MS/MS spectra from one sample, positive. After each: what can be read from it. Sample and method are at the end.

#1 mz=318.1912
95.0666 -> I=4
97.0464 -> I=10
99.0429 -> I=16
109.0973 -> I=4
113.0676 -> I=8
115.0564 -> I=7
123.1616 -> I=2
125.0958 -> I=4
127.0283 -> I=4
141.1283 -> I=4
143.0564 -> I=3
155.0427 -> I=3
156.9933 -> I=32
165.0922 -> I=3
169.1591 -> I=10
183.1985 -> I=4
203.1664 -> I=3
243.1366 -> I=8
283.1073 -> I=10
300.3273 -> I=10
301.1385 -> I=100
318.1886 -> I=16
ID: The ion is C15H28NO6+. A better scan would help confirm this. Much of the strong signal is not assigned to this ion. It comes off at 233 s.

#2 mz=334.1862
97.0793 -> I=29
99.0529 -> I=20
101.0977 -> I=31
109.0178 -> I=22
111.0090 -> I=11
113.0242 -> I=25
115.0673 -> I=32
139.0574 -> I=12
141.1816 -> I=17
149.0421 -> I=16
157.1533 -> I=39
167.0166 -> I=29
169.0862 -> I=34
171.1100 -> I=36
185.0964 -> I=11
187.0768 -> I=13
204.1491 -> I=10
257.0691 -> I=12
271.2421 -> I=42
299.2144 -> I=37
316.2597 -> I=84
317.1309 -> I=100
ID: The ion is C15H28NO7+. A better scan would help confirm this. It comes off at 233 s.

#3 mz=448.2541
95.0852 -> I=13 [C7H11+]
97.0646 -> I=100 [C6H9O+]
99.0440 -> I=81 [C5H7O2+]
101.0596 -> I=42 [C5H9O2+]
109.0648 -> I=41 [C7H9O+]
111.0443 -> I=25 [C6H7O2+]
111.0806 -> I=24 [C7H11O+]
113.0595 -> I=48 [C6H9O2+]
115.0754 -> I=97 [C6H11O2+]
121.1020 -> I=12 [C9H13+]
123.0804 -> I=38 [C8H11O+]
125.0598 -> I=17 [C7H9O2+]
127.0755 -> I=25 [C7H11O2+]
131.0705 -> I=39 [C6H11O3+]
137.0967 -> I=13 [C9H13O+]
139.0751 -> I=15 [C8H11O2+]
141.0914 -> I=19 [C8H13O2+]
157.0860 -> I=15 [C8H13O3+]
169.0861 -> I=83 [C9H13O3+]
204.1237 -> I=11 [C9H18NO4+]
318.1948 -> I=16
392.1035 -> I=68
ID: Ion formula probably C21H38NO9+. (p = 0.59). It comes off at 236 s.

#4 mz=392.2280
95.0849 -> I=16 [C7H11+]
97.0646 -> I=94 [C6H9O+]
99.0439 -> I=100 [C5H7O2+]
101.0596 -> I=30 [C5H9O2+]
109.0655 -> I=16 [C7H9O+]
109.1011 -> I=14 [C8H13+]
111.0801 -> I=22 [C7H11O+]
113.0596 -> I=58 [C6H9O2+]
115.0755 -> I=55 [C6H11O2+]
119.0857 -> I=13 [C9H11+]
123.0805 -> I=38 [C8H11O+]
123.1159 -> I=13
125.0601 -> I=20 [C7H9O2+]
127.0754 -> I=39 [C7H11O2+]
131.0702 -> I=29 [C6H11O3+]
141.0902 -> I=16 [C8H13O2+]
149.0238 -> I=18 [C8H5O3+]
157.0856 -> I=14 [C8H13O3+]
169.0862 -> I=18 [C9H13O3+]
181.0871 -> I=13
290.1714 -> I=13
374.2347 -> I=20
ID: Ion formula probably C18H34NO8+. (p = 0.64). It comes off at 237 s.

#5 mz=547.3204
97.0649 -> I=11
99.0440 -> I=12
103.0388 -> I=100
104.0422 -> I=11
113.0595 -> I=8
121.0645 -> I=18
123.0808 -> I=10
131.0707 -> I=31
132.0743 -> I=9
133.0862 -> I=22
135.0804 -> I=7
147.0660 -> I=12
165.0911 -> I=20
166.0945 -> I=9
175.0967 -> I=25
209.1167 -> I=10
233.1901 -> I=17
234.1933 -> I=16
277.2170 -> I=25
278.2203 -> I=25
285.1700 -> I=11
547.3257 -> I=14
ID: Fragments with one fitting formula: 135.0804 C9H11O+, 133.0862 C6H13O3+, 131.0707 C6H11O3+, 123.0808 C8H11O+, 113.0595 C6H9O2+, 103.0388 C4H7O3+, 99.0440 C5H7O2+, 97.0649 C6H9O+. Possible markers: 133.0862 (polyethylene glycol unit). Candidate ion formulas, none certain: C30H47N2O5S+ (88% of fragment height). It comes off at 238 s.

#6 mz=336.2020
99.0442 -> I=47 [C5H7O2+]
113.0602 -> I=37 [C6H9O2+]
122.0176 -> I=36
123.0806 -> I=72 [C8H11O+]
131.0695 -> I=46 [C6H11O3+]
138.0921 -> I=59 [C8H12NO+]
222.1493 -> I=46 [C13H20NO2+]
265.0763 -> I=32
318.1467 -> I=31
318.1714 -> I=34
318.2101 -> I=100
ID: Ion formula probably C15H30NO7+. This ion alone may not settle the call. (p = 0.84). It comes off at 240 s.

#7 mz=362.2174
93.0692 -> I=7 [C7H9+]
95.0483 -> I=9 [C6H7O+]
95.0852 -> I=8 [C7H11+]
97.0646 -> I=59 [C6H9O+]
99.0439 -> I=75 [C5H7O2+]
101.0595 -> I=34 [C5H9O2+]
111.0803 -> I=17 [C7H11O+]
113.0597 -> I=46 [C6H9O2+]
115.0754 -> I=30 [C6H11O2+]
118.1227 -> I=100
119.1260 -> I=27
123.0801 -> I=19 [C8H11O+]
127.9665 -> I=7
131.0707 -> I=15 [C6H11O3+]
132.1382 -> I=9
137.0970 -> I=9 [C9H13O+]
141.0925 -> I=9
157.0861 -> I=26 [C8H13O3+]
237.1969 -> I=7
244.2267 -> I=10 [C14H30NO2+]
245.2305 -> I=19
331.4079 -> I=7
ID: The ion is C17H32NO7+. A better scan would help confirm this. (p = 0.95). It comes off at 244 s.

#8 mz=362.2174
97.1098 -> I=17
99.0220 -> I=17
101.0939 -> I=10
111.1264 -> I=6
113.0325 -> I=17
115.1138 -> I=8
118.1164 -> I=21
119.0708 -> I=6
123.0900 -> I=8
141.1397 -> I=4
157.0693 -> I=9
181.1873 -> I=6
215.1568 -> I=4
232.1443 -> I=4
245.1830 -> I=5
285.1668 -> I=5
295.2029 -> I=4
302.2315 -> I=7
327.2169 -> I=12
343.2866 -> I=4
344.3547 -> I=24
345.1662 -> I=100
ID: The ion is C17H32NO7+. A better scan would help confirm this. Much of the strong signal is not assigned to this ion. It comes off at 245 s.

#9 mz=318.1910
95.0854 -> I=7 [C7H11+]
97.0646 -> I=40 [C6H9O+]
99.0439 -> I=100 [C5H7O2+]
101.0595 -> I=15 [C5H9O2+]
109.0648 -> I=6 [C7H9O+]
111.0440 -> I=6 [C6H7O2+]
111.0802 -> I=4
113.0597 -> I=10 [C6H9O2+]
115.0754 -> I=35 [C6H11O2+]
123.0807 -> I=7 [C8H11O+]
125.0596 -> I=5 [C7H9O2+]
137.0964 -> I=4 [C9H13O+]
141.0910 -> I=8 [C8H13O2+]
142.0986 -> I=3
143.0709 -> I=3
145.0491 -> I=5 [C6H9O4+]
155.1068 -> I=2
157.0860 -> I=38 [C8H13O3+]
165.0914 -> I=4
169.0862 -> I=5 [C9H13O3+]
203.0923 -> I=4 [C9H15O5+]
318.1895 -> I=8 [precursor]
ID: Likely formula C15H24O6 ([M+NH4]+, ion C15H28NO6+). (p = 0.87). It comes off at 246 s.
Chance of each structure for C15H24O6 [M+NH4]+: CC=COC1C(C2COC(C)(C)O2)OC2OC(C)(C)OC21, p=0.11; other, p=0.89

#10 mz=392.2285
93.0696 -> I=25 [C7H9+]
95.0855 -> I=40 [C7H11+]
97.0645 -> I=72 [C6H9O+]
99.0439 -> I=100 [C5H7O2+]
101.0597 -> I=59 [C5H9O2+]
107.0853 -> I=22 [C8H11+]
109.0653 -> I=24 [C7H9O+]
109.1012 -> I=31 [C8H13+]
111.0444 -> I=19 [C6H7O2+]
113.0596 -> I=80 [C6H9O2+]
115.0755 -> I=38 [C6H11O2+]
121.1010 -> I=28 [C9H13+]
123.0804 -> I=57 [C8H11O+]
125.0597 -> I=22 [C7H9O2+]
127.0751 -> I=26 [C7H11O2+]
131.0702 -> I=31 [C6H11O3+]
133.1012 -> I=29 [C10H13+]
144.1020 -> I=18
157.0860 -> I=25 [C8H13O3+]
162.0318 -> I=34 [C9H6O3+•]
189.1639 -> I=43 [C14H21+]
336.0402 -> I=21
ID: Ion formula probably C18H34NO8+. A better scan would help confirm this. (p = 0.73). It comes off at 247 s.

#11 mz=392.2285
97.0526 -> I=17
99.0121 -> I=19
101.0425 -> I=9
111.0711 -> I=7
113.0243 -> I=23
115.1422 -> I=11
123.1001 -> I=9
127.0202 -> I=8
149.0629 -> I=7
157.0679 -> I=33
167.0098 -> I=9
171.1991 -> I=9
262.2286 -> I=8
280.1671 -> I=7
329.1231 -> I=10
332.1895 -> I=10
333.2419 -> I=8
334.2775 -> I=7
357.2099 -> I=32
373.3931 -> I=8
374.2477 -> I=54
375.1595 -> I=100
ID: Ion formula probably C18H34NO8+. A better scan would help confirm this. It comes off at 248 s.

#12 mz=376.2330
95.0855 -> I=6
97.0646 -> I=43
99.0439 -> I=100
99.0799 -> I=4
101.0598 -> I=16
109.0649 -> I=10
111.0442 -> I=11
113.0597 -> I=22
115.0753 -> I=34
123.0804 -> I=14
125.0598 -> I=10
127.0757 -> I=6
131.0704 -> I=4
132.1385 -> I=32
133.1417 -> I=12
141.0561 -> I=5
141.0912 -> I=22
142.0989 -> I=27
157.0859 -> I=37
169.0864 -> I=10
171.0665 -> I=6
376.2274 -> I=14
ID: Candidate ion formulas, none certain: C18H34NO7+ (91% of fragment height). If C18H34NO7+: fragments: 169.0864 C9H13O3+, 157.0859 C8H13O3+, 141.0912 C8H13O2+, 131.0704 C6H11O3+, 127.0757 C7H11O2+, 125.0598 C7H9O2+, 123.0804 C8H11O+, 115.0753 C6H11O2+, 113.0597 C6H9O2+, 111.0442 C6H7O2+, 109.0649 C7H9O+, 101.0598 C5H9O2+, 99.0799 C6H11O+, 99.0439 C5H7O2+, 97.0646 C6H9O+, 95.0855 C7H11+. It comes off at 248 s.

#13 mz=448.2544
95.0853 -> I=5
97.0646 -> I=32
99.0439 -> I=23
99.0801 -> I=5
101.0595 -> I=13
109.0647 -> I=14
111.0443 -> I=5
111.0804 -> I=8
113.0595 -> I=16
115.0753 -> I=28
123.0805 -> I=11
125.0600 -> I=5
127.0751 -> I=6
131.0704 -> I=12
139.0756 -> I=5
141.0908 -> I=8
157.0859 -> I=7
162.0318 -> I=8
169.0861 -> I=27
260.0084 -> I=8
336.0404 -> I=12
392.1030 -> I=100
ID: Fragments with one fitting formula: 157.0859 C8H13O3+, 141.0908 C8H13O2+, 139.0756 C8H11O2+, 131.0704 C6H11O3+, 127.0751 C7H11O2+, 123.0805 C8H11O+, 115.0753 C6H11O2+, 113.0595 C6H9O2+, 111.0804 C7H11O+, 109.0647 C7H9O+, 101.0595 C5H9O2+, 99.0439 C5H7O2+, 97.0646 C6H9O+. It comes off at 249 s.

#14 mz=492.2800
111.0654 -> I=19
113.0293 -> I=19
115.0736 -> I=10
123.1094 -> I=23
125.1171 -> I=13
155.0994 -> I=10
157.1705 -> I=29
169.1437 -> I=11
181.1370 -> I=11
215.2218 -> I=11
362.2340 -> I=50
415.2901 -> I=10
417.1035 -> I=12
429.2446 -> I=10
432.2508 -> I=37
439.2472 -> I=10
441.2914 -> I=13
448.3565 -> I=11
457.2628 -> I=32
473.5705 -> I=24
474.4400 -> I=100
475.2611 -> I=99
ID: The ion is C23H42NO10+. A better scan would help confirm this. It comes off at 252 s.

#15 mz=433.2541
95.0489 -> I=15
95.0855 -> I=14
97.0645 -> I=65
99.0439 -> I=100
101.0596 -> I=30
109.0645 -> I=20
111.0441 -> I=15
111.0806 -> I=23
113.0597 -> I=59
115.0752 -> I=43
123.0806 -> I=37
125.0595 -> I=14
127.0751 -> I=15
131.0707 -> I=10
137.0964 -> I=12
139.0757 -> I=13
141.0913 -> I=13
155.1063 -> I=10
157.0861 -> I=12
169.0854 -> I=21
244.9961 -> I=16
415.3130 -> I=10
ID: Fragments with one fitting formula: 157.0861 C8H13O3+, 141.0913 C8H13O2+, 139.0757 C8H11O2+, 137.0964 C9H13O+, 131.0707 C6H11O3+, 127.0751 C7H11O2+, 125.0595 C7H9O2+, 123.0806 C8H11O+, 115.0752 C6H11O2+, 113.0597 C6H9O2+, 111.0806 C7H11O+, 111.0441 C6H7O2+, 109.0645 C7H9O+, 101.0596 C5H9O2+, 99.0439 C5H7O2+, 97.0645 C6H9O+, 95.0855 C7H11+. Candidate ion formulas, none certain: C20H37N2O8+ (96% of fragment height). It comes off at 252 s.

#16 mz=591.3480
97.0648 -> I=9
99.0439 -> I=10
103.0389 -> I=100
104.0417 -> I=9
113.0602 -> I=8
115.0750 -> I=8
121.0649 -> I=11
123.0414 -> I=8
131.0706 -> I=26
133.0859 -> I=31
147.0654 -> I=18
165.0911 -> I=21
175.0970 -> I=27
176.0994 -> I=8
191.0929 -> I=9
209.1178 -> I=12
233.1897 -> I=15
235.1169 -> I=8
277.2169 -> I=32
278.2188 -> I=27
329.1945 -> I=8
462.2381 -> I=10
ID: Fragments with one fitting formula: 147.0654 C6H11O4+, 133.0859 C6H13O3+, 131.0706 C6H11O3+, 121.0649 C8H9O+, 113.0602 C6H9O2+, 103.0389 C4H7O3+, 99.0439 C5H7O2+, 97.0648 C6H9O+. Possible markers: 133.0859 (polyethylene glycol unit). It comes off at 253 s.

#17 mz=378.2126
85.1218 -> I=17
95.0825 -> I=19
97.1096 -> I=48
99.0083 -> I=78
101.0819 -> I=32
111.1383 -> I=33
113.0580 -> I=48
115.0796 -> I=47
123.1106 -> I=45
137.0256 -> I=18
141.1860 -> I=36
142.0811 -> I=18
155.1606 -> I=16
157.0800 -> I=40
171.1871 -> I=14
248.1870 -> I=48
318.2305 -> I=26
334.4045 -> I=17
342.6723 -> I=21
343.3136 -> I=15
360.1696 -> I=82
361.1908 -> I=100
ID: Ion formula probably C17H32NO8+. A better scan would help confirm this. It comes off at 255 s.

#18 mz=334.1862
95.0862 -> I=25 [C7H11+]
97.0645 -> I=100 [C6H9O+]
99.0439 -> I=65 [C5H7O2+]
101.0595 -> I=63 [C5H9O2+]
104.0507 -> I=18
111.0807 -> I=21 [C7H11O+]
112.9536 -> I=16
113.0594 -> I=73 [C6H9O2+]
115.0751 -> I=55 [C6H11O2+]
123.0341 -> I=15
123.0802 -> I=36 [C8H11O+]
131.0706 -> I=54 [C6H11O3+]
157.0853 -> I=23 [C8H13O3+]
169.0855 -> I=61 [C9H13O3+]
215.1277 -> I=32 [C11H19O4+]
280.9748 -> I=24
286.3442 -> I=20
ID: Likely formula C15H24O7 ([M+NH4]+, ion C15H28NO7+). A better scan would help confirm this. (p = 0.75). It comes off at 255 s.

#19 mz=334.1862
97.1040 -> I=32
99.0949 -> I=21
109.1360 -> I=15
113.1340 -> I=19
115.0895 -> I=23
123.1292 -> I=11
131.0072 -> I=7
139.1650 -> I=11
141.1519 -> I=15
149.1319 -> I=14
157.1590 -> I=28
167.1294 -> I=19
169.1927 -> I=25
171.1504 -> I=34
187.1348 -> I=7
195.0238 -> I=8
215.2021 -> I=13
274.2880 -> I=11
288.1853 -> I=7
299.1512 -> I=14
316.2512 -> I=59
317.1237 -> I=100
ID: The ion is C15H28NO7+. A better scan would help confirm this. Much of the strong signal is not assigned to this ion. It comes off at 256 s.

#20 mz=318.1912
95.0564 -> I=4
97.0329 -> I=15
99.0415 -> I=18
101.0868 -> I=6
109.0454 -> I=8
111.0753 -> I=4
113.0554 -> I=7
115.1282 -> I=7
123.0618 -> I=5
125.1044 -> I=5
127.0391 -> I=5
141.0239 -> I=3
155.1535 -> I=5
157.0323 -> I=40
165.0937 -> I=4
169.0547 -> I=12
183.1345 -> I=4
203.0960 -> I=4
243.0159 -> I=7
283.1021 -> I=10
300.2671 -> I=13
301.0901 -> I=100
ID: The ion is C15H28NO6+. A better scan would help confirm this. Much of the strong signal is not assigned to this ion. It comes off at 257 s.

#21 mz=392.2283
95.0851 -> I=29 [C7H11+]
97.0646 -> I=86 [C6H9O+]
99.0440 -> I=100 [C5H7O2+]
101.0596 -> I=41 [C5H9O2+]
109.0653 -> I=24 [C7H9O+]
111.0802 -> I=28 [C7H11O+]
113.0596 -> I=65 [C6H9O2+]
115.0754 -> I=52 [C6H11O2+]
123.0805 -> I=39 [C8H11O+]
125.0593 -> I=28 [C7H9O2+]
127.0754 -> I=30 [C7H11O2+]
131.0712 -> I=17 [C6H11O3+]
137.0959 -> I=24 [C9H13O+]
141.0913 -> I=18 [C8H13O2+]
157.0854 -> I=31 [C8H13O3+]
162.0319 -> I=18 [C9H6O3+•]
164.1061 -> I=20 [C10H14NO+]
177.8924 -> I=14
344.0152 -> I=16
373.2971 -> I=14
374.2384 -> I=17
374.2711 -> I=22
ID: Ion formula probably C18H34NO8+. (p = 0.64). It comes off at 258 s.

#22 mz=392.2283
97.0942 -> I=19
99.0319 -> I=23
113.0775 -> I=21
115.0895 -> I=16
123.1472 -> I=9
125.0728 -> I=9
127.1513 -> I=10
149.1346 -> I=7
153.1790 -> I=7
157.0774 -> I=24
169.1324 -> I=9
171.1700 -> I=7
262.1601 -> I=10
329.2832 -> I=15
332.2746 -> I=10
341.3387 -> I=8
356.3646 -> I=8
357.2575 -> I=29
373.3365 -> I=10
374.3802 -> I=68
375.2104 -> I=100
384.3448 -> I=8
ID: Ion formula probably C18H34NO8+. A better scan would help confirm this. Much of the strong signal is not assigned to this ion. It comes off at 259 s.

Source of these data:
Species: Homo sapiens
MS platform: LTQ Velos ETD
Method: LC-MS/MS lipidomics positive mode
Material: blood plasma
Clinical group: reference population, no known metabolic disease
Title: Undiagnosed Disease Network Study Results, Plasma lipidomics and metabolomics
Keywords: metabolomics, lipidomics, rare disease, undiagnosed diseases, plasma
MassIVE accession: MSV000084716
